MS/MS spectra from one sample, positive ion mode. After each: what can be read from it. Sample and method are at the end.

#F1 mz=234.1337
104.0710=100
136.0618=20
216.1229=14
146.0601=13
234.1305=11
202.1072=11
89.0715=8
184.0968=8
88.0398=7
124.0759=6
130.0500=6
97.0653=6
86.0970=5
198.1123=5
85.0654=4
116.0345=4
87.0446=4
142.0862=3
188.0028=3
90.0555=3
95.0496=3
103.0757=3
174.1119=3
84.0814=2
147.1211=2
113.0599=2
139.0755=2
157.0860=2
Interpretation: Tentatively Methyl pantothenate, COC(=O)CCNC(=O)C(O)C(C)(C)CO (C10H19NO5, [M+H]+). Class: Carboxylic acids and derivatives. Estimated probability 0.61. tR 3.0 min.
Ranked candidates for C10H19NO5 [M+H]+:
Methyl pantothenate, COC(=O)CCNC(=O)C(O)C(C)(C)CO, p=0.61
none of these, p=0.39
Peak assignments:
85.0654 C5H9O+
86.0970 C5H12N+
88.0398 C3H6NO2+
97.0653 C6H9O+
104.0710 C4H10NO2+
116.0345 C4H6NO3+
124.0759 C7H10NO+
130.0500 C5H8NO3+
146.0601 C9H8NO+ loss of CH12O4
184.0968 C9H14NO3+ loss of CH6O2
198.1123 C10H16NO3+ loss of 2 H2O
202.1072 C9H16NO4+ loss of CH4O
216.1229 C10H18NO4+ loss of H2O

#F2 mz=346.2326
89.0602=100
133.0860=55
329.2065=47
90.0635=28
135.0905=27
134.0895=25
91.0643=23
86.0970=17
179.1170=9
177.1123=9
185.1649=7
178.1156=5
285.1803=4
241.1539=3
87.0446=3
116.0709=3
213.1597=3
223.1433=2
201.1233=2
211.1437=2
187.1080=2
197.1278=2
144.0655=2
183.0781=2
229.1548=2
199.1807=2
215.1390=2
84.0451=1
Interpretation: Best ion formula, uncertain: C16H32N3O5+. This scan alone may not settle the call. Estimated probability 0.68. tR 3.2 min.
Peak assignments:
86.0970 C5H12N+
89.0602 C4H9O2+
177.1123 C8H17O4+
185.1649 C10H21N2O+
329.2065 C16H29N2O5+ loss of NH3

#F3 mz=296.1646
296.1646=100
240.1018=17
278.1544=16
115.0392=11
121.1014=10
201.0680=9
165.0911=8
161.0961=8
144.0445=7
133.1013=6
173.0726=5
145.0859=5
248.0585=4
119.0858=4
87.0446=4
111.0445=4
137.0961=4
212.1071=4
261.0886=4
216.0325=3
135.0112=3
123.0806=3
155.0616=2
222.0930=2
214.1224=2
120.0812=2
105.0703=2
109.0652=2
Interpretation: Ion C19H22NO2+, likely [M+H]+ of C19H21NO2; structure open. Estimated probability 0.75. tR 5.9 min.
Peak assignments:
87.0446 C4H7O2+
105.0703 C8H9+
109.0652 C7H9O+
111.0445 C6H7O2+
119.0858 C9H11+
120.0812 C8H10N+
137.0961 C9H13O+
144.0445 C9H6NO+
161.0961 C11H13O+
165.0911 C10H13O2+
212.1071 C14H14NO+ loss of C5H8O
214.1224 C14H16NO+ loss of C5H6O
240.1018 C15H14NO2+ loss of C4H8
278.1544 C19H20NO+ loss of H2O
296.1646 C19H22NO2+ precursor

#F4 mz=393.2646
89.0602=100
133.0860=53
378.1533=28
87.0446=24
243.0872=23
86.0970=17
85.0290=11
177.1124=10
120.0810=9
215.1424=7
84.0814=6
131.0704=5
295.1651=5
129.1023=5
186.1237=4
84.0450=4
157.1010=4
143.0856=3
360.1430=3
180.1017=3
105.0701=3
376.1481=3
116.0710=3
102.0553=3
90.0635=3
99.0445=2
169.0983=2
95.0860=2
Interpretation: Low-mass fragments fit 131.0704 C6H11O3+, 120.0810 C8H10N+, 89.0602 C4H9O2+, 87.0446 C4H7O2+, 86.0970 C5H12N+, 85.0290 C4H5O2+, 84.0814 C5H10N+. Commonly read as 89.0602 (polyethylene glycol unit), 86.0970 (leucine or isoleucine immonium), though other structures fit. tR 4.9 min.

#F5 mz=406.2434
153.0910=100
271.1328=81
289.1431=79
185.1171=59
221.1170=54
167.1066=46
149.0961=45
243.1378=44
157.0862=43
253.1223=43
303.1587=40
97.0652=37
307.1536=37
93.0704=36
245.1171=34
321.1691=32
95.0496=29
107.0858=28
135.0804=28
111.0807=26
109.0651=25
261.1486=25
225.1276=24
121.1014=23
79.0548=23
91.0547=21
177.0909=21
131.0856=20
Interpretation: Best ion formula, uncertain: C19H36NO8+. Estimated probability 0.62. tR 6.2 min.
Peak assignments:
79.0548 C6H7+
91.0547 C7H7+
93.0704 C7H9+
95.0496 C6H7O+
97.0652 C6H9O+
107.0858 C8H11+
109.0651 C7H9O+
111.0807 C7H11O+
131.0856 C10H11+
135.0804 C9H11O+
149.0961 C10H13O+
153.0910 C9H13O2+
157.0862 C8H13O3+
167.1066 C10H15O2+
177.0909 C11H13O2+
185.1171 C10H17O3+
221.1170 C13H17O3+
243.1378 C16H19O2+
261.1486 C16H21O3+
289.1431 C17H21O4+
303.1587 C18H23O4+
307.1536 C17H23O5+ loss of C2H13NO3
321.1691 C18H25O5+ loss of CH11NO3

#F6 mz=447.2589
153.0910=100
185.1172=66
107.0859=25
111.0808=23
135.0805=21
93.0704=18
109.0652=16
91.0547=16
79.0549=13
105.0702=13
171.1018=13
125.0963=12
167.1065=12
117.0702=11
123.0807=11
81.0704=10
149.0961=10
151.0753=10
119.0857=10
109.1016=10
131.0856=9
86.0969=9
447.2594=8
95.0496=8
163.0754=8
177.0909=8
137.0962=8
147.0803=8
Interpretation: Formula candidates: C22H39O9+, score 0.83. Top candidate: [M+H]+ of C22H38O9. Assuming C22H39O9+: fragments: 185.1172 C10H17O3+, 177.0909 C11H13O2+, 171.1018 C9H15O3+, 167.1065 C10H15O2+, 163.0754 C10H11O2+, 153.0910 C9H13O2+, 151.0753 C9H11O2+, 149.0961 C10H13O+, 147.0803 C10H11O+, 137.0962 C9H13O+, 135.0805 C9H11O+, 131.0856 C10H11+, 125.0963 C8H13O+, 119.0857 C9H11+, 117.0702 C9H9+, 111.0808 C7H11O+, 109.1016 C8H13+, 109.0652 C7H9O+, 107.0859 C8H11+, 105.0702 C8H9+, 95.0496 C6H7O+, 93.0704 C7H9+, 91.0547 C7H7+, 81.0704 C6H9+, 79.0549 C6H7+. tR 6.3 min.

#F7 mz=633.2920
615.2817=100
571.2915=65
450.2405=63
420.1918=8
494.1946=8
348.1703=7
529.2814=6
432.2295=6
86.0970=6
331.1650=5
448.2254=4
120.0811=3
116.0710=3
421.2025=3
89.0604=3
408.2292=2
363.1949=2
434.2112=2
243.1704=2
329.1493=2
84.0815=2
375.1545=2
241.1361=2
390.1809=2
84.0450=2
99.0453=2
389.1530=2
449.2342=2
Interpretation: Formula candidates: C34H41N4O8+, score 0.11. Mass differences fit H2O to 615.2817. Low-mass fragments fit 86.0970 C5H12N+. tR 6.2 min.

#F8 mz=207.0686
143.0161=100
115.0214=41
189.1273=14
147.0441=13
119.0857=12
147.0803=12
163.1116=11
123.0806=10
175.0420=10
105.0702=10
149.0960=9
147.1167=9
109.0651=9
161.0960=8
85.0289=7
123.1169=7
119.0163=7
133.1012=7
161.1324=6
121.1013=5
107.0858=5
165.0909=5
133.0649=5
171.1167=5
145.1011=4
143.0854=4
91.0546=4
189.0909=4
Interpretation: Formula candidates: C8H15O4S+, score 0.22. Low-mass fragments fit 119.0857 C9H11+, 105.0702 C8H9+, 85.0289 C4H5O2+. tR 6.0 min.

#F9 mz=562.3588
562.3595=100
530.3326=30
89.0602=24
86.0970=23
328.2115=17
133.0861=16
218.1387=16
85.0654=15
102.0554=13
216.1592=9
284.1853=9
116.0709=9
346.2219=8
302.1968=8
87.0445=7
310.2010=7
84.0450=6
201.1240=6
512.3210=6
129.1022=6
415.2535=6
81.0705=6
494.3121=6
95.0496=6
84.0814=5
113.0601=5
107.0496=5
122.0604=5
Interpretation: Formula candidates: C28H52NO10+, score 0.45. Low-mass fragments fit 129.1022 C6H13N2O+, 122.0604 C7H8NO+, 116.0709 C5H10NO2+, 113.0601 C6H9O2+, 107.0496 C7H7O+, 102.0554 C4H8NO2+, 95.0496 C6H7O+, 89.0602 C4H9O2+, 87.0445 C4H7O2+, 86.0970 C5H12N+, 85.0654 C5H9O+. Commonly read as 89.0602 (polyethylene glycol unit), 86.0970 (leucine or isoleucine immonium), though other structures fit. tR 4.3 min.

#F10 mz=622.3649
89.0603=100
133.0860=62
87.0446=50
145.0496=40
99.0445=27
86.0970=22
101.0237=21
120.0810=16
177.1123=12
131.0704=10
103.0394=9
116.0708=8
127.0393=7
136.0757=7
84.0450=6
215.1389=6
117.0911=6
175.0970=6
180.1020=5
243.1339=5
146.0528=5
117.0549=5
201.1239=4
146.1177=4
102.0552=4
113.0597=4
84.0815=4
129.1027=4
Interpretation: Low-mass fragments fit 145.0496 C6H9O4+, 136.0757 C8H10NO+, 131.0704 C6H11O3+, 127.0393 C6H7O3+, 120.0810 C8H10N+, 117.0911 C6H13O2+, 116.0708 C5H10NO2+, 103.0394 C4H7O3+, 101.0237 C4H5O3+, 99.0445 C5H7O2+, 89.0603 C4H9O2+, 87.0446 C4H7O2+, 86.0970 C5H12N+, 84.0450 C4H6NO+. Commonly read as 120.0810 (phenylalanine immonium), 89.0603 (polyethylene glycol unit), 86.0970 (leucine or isoleucine immonium), though other structures fit. tR 5.3 min.

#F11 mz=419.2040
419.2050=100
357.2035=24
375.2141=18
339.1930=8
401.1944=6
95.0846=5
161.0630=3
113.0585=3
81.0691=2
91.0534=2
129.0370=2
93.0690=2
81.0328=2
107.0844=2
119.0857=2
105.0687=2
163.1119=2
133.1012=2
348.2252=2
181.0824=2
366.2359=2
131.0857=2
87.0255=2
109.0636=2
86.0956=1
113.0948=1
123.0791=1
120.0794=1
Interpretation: Ion C21H32NaO7+, likely [M+Na]+ of C21H32O7; structure open. This scan alone may not settle the call. Estimated probability 0.75. tR 6.6 min.
Peak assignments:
81.0328 C5H5O+
81.0691 C6H9+
91.0534 C7H7+
119.0857 C9H11+
131.0857 C10H11+
163.1119 C11H15O+
339.1930 C20H28NaO3+ loss of CH4O4
357.2035 C20H30NaO4+ loss of CH2O3
375.2141 C20H32NaO5+ loss of CO2
401.1944 C21H30NaO6+ loss of H2O
419.2050 C21H32NaO7+ precursor

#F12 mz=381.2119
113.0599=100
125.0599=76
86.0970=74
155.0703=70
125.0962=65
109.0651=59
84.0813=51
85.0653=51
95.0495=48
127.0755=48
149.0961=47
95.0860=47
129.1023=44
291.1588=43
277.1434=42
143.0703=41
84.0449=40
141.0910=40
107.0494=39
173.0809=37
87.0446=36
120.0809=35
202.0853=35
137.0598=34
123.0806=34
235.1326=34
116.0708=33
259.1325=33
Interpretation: Low-mass fragments fit 173.0809 C8H13O4+, 155.0703 C8H11O3+, 149.0961 C10H13O+, 143.0703 C7H11O3+, 141.0910 C8H13O2+, 137.0598 C8H9O2+, 129.1023 C6H13N2O+, 127.0755 C7H11O2+, 125.0962 C8H13O+, 125.0599 C7H9O2+, 120.0809 C8H10N+, 116.0708 C5H10NO2+, 113.0599 C6H9O2+, 109.0651 C7H9O+, 107.0494 C7H7O+, 95.0860 C7H11+, 95.0495 C6H7O+, 87.0446 C4H7O2+, 86.0970 C5H12N+, 85.0653 C5H9O+, 84.0813 C5H10N+, 84.0449 C4H6NO+. Commonly read as 120.0809 (phenylalanine immonium), 86.0970 (leucine or isoleucine immonium), 84.0813 (lysine or pipecolate immonium), though other structures fit. tR 3.6 min.

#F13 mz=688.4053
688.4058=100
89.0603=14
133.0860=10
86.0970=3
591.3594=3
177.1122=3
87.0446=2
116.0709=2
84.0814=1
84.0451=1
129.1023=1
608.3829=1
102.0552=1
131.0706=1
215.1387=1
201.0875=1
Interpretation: Low-mass fragments fit 129.1023 C6H13N2O+, 116.0709 C5H10NO2+, 89.0603 C4H9O2+, 87.0446 C4H7O2+, 86.0970 C5H12N+. Commonly read as 89.0603 (polyethylene glycol unit), 86.0970 (leucine or isoleucine immonium), though other structures fit. tR 4.4 min.

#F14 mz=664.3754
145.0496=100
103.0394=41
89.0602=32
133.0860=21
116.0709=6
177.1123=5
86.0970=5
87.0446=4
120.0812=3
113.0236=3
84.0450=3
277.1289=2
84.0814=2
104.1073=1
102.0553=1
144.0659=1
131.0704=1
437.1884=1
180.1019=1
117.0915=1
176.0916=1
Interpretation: Low-mass fragments fit 145.0496 C6H9O4+, 116.0709 C5H10NO2+, 103.0394 C4H7O3+, 89.0602 C4H9O2+. Commonly read as 89.0602 (polyethylene glycol unit), though other structures fit. tR 5.5 min.

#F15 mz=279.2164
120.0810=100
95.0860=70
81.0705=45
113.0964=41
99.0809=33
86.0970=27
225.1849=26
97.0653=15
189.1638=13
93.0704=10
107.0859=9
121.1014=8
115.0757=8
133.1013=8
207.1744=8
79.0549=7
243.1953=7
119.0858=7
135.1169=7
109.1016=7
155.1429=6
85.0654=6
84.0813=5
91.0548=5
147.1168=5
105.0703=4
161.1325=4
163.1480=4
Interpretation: Mass differences fit 3 H2O to 225.1849. Low-mass fragments fit 120.0810 C8H10N+, 109.1016 C8H13+, 107.0859 C8H11+, 95.0860 C7H11+, 93.0704 C7H9+, 86.0970 C5H12N+, 84.0813 C5H10N+. Commonly read as 120.0810 (phenylalanine immonium), 86.0970 (leucine or isoleucine immonium), though other structures fit. tR 3.8 min.

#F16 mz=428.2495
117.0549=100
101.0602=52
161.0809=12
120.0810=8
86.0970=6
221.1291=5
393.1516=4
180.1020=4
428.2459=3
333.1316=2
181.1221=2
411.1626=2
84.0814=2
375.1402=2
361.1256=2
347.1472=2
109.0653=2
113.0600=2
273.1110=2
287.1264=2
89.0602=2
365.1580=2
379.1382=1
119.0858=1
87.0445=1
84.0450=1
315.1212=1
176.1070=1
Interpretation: Ion C18H38NO10+, likely [M+NH4]+ of C18H34O10; structure open. Estimated probability 0.90. tR 5.9 min.
Ranked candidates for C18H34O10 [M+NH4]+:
COC(=O)COCCOCCOCCOCCOCCOCCOCC(C)=O (in silico), p=0.07
CCOC(=O)CCOCCOCCOCCOCCOCCOCC(=O)OC, p=0.06
none of these, p=0.87
Peak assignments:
101.0602 C5H9O2+
117.0549 C5H9O3+
161.0809 C7H13O4+
428.2459 C18H38NO10+ precursor

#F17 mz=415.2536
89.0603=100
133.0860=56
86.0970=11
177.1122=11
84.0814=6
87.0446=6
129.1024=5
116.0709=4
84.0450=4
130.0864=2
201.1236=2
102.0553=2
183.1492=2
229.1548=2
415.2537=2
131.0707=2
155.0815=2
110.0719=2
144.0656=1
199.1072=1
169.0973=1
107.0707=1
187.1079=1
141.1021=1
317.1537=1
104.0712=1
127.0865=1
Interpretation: Low-mass fragments fit 129.1024 C6H13N2O+, 89.0603 C4H9O2+, 87.0446 C4H7O2+, 86.0970 C5H12N+. Commonly read as 89.0603 (polyethylene glycol unit), though other structures fit. tR 3.4 min.

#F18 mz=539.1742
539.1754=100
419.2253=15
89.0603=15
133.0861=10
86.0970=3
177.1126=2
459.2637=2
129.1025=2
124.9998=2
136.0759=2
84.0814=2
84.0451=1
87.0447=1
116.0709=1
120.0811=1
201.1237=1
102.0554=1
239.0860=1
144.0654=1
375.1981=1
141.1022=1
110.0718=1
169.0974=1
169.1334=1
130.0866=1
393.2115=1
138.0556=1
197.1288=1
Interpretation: Low-mass fragments fit 169.1334 C9H17N2O+, 169.0974 C8H13N2O2+, 144.0654 C6H10NO3+, 141.1022 C7H13N2O+, 136.0759 C8H10NO+, 129.1025 C6H13N2O+, 120.0811 C8H10N+, 116.0709 C5H10NO2+, 110.0718 C5H8N3+, 102.0554 C4H8NO2+, 89.0603 C4H9O2+. Commonly read as 89.0603 (polyethylene glycol unit), though other structures fit. tR 3.4 min.

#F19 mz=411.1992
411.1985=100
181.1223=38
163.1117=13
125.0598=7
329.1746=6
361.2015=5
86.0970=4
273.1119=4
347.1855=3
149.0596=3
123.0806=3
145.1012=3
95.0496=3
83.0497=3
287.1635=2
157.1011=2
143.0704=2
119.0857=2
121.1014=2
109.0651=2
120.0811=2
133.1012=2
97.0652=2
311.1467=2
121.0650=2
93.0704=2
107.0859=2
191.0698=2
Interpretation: Best ion formula, uncertain: C19H32NaO8+. This ion alone may not settle the call. Estimated probability 0.71. tR 6.2 min.
Peak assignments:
83.0497 C5H7O+
93.0704 C7H9+
95.0496 C6H7O+
97.0652 C6H9O+
107.0859 C8H11+
109.0651 C7H9O+
119.0857 C9H11+
121.0650 C8H9O+
125.0598 C7H9O2+
143.0704 C7H11O3+
145.1012 C11H13+
149.0596 C9H9O2+
157.1011 C12H13+
163.1117 C11H15O+
181.1223 C11H17O2+
191.0698 C11H11O3+
273.1119 C16H17O4+
311.1467 C14H24NaO6+
411.1985 C19H32NaO8+ precursor

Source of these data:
Source given for the study: environmental samples
Instrument: Q Exactive
Sample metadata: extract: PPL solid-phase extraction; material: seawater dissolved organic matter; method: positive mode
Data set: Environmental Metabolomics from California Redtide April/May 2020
